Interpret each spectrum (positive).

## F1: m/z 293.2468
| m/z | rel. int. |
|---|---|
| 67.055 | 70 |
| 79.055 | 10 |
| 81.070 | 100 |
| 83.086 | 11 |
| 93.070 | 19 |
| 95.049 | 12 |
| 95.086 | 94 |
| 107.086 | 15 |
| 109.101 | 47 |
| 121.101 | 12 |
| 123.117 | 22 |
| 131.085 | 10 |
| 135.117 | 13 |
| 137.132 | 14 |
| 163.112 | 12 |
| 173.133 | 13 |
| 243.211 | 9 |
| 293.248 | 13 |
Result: A weak lead: FA 18:3 methyl ester, C19H32O2, [M+H]+. Retention 328 s.
Assigned peaks: 67.055 C5H7+; 79.055 C6H7+; 81.070 C6H9+; 83.086 C6H11+; 93.070 C7H9+; 95.049 C6H7O+ (C13H26O lost); 95.086 C7H11+ (C12H22O2 lost); 107.086 C8H11+ (C11H22O2 lost); 109.101 C8H13+ (C11H20O2 lost); 121.101 C9H13+ (C10H20O2 lost); 123.117 C9H15+ (C10H18O2 lost); 131.085 C10H11+ (C9H22O2 lost); 135.117 C10H15+ (C9H18O2 lost); 137.132 C10H17+ (C9H16O2 lost); 163.112 C11H15O+ (C8H18O lost); 243.211 C18H27+ (CH6O2 lost); 293.248 precursor

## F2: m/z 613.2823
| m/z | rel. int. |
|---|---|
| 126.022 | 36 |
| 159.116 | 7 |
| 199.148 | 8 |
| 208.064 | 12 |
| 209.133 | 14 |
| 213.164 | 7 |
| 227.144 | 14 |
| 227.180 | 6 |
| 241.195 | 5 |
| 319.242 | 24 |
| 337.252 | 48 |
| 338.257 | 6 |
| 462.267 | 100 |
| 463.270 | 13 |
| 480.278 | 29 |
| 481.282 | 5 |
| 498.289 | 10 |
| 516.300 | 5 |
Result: Composition C26H49N2O10S2+; not identified further. Retention 330 s.

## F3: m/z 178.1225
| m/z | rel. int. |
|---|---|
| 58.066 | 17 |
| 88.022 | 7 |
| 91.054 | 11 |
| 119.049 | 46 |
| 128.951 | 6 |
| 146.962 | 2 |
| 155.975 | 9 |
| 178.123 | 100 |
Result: Likely formula C11H15NO ([M+H]+, ion C11H16NO+). A better scan would help confirm this. Retention 334 s.
Candidates, with the chance of each: trimethyl(phenacyl)azanium, C[N+](C)(C)CC(=O)c1ccccc1 as [M]+ (7%); 5-cyclohex-2-en-1-ylpenta-2,4-dienamide, NC(=O)C=CC=CC1C=CCCC1 as [M+H]+ (in silico) (3%); none of these (90%)
Assigned peaks: 58.066 C3H8N+ (C8H8O lost); 91.054 C7H7+ (C4H9NO lost); 119.049 C8H7O+ (C3H9N lost); 178.123 precursor

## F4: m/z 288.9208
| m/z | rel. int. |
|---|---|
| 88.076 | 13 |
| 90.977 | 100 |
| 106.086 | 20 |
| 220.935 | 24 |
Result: Likely inorganic or metal-containing ion. Retention 334 s.

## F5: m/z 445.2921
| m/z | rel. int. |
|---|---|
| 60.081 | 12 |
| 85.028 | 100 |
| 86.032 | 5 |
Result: Likely formula C25H42O5 ([M+Na]+, ion C25H42NaO5+). This ion alone may not settle the call. Retention 335 s.
Assigned peaks: 85.028 C4H5O2+

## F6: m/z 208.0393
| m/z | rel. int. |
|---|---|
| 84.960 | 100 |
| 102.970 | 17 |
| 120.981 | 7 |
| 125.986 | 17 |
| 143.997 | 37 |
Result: Likely calcium adduct ion: CaC7H10N3O2+. Retention 335 s.

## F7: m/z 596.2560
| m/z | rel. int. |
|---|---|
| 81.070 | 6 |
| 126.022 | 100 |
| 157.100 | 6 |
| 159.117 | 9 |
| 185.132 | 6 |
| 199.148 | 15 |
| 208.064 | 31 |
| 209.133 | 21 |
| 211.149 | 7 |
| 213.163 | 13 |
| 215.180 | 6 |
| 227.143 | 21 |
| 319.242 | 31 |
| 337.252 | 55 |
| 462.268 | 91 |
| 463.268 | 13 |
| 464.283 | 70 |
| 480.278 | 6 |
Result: [M+H]+ of C26H45NO10S2; a weak lead is 3-Sulfocholyltaurine, CC(CCC(=O)NCCS(=O)(=O)O)C1CCC2C3C(O)CC4CC(OS(=O)(=O)O)CCC4(C)C3CC(O)C12C or something close to it. Likely class: Steroids and steroid derivatives. Retention 337 s.
Candidates for C26H45NO10S2 [M+H]+, with the chance of each: 3-Sulfocholyltaurine, CC(CCC(=O)NCCS(=O)(=O)O)C1CCC2C3C(O)CC4CC(OS(=O)(=O)O)CCC4(C)C3CC(O)C12C (17%); CC(CCC(=O)NCCS(=O)(=O)O)C1CCC2C3C(OS(=O)(=O)O)CC4CC(O)CCC4(C)C3CC(O)C12C (9%); CC(CCC(=O)NCCS(=O)(=O)O)C1CCC2C3C(OS(=O)(=O)O)C(O)C4CC(O)CCC4(C)C3CCC12C (5%); none of these (69%)
Assigned peaks: 81.070 C6H9+; 126.022 C2H8NO3S+; 157.100 C12H13+; 159.117 C12H15+; 185.132 C14H17+; 199.148 C15H19+; 208.064 C7H14NO4S+; 209.133 C16H17+; 213.163 C16H21+; 215.180 C16H23+; 227.143 C16H19O+; 319.242 C24H31+; 337.252 C24H33O+

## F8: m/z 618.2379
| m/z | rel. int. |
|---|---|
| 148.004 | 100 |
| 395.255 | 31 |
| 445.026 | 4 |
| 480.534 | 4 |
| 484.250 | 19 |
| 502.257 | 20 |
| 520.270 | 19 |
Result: [M+Na]+ of C26H45NO10S2; a weak lead is 3-Sulfocholyltaurine, CC(CCC(=O)NCCS(=O)(=O)O)C1CCC2C3C(O)CC4CC(OS(=O)(=O)O)CCC4(C)C3CC(O)C12C or something close to it. Retention 338 s.
Candidates for C26H45NO10S2 [M+Na]+, with the chance of each: 3-Sulfocholyltaurine, CC(CCC(=O)NCCS(=O)(=O)O)C1CCC2C3C(O)CC4CC(OS(=O)(=O)O)CCC4(C)C3CC(O)C12C (14%); CC(CCC(=O)NCCS(=O)(=O)O)C1CCC2C3C(OS(=O)(=O)O)CC4CC(O)CCC4(C)C3CC(O)C12C (9%); CC(CCC(=O)NCCS(=O)(=O)O)C1CCC2C3C(OS(=O)(=O)O)C(O)C4CC(O)CCC4(C)C3CCC12C (7%); none of these (70%)
Assigned peaks: 148.004 C2H7NNaO3S+; 484.250 C25H40O7S+•; 520.270 C26H43NNaO6S+ (H2O4S lost)

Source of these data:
Species: Mus musculus
Mass spectrometer: Q Exactive
Preparation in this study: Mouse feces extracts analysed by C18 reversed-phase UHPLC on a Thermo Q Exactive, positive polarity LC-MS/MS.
Medium: high-fat diet
Material: feces
Study: SEED - Fpr1
Tags: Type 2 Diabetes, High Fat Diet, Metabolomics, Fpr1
